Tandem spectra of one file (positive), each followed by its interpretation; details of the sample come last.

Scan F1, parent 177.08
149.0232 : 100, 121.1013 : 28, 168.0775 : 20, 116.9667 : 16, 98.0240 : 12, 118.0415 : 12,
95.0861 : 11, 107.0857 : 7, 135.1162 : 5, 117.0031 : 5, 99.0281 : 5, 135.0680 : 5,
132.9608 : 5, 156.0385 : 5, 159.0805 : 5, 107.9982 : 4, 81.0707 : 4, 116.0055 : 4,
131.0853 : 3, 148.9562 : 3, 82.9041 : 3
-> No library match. Formula: undetermined. By mass alone: 107.0857 C8H11+, 98.0240 C4H4NO2+, 95.0861 C7H11+. RT 270 s.

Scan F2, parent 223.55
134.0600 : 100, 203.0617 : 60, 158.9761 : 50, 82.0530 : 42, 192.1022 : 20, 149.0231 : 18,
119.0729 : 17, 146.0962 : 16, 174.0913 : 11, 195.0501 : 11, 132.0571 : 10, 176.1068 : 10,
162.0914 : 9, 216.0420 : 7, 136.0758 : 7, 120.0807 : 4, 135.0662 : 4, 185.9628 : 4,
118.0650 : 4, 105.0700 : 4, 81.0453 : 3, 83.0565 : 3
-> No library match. Formula: undetermined. RT 272 s.

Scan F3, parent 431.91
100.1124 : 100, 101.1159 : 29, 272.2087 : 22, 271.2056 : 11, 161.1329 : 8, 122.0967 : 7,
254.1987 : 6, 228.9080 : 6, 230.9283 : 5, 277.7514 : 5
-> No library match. Formula: undetermined. By mass alone: 161.1329 C12H17+, 122.0967 C8H12N+, 100.1124 C6H14N+. RT 272 s.

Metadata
MS platform: Q Exactive
This injection: dose: 10 uM; method: Q Exactive; material: mixture of 137 standard compounds; run type: standard
Data set: 137 Standarts QE No Background
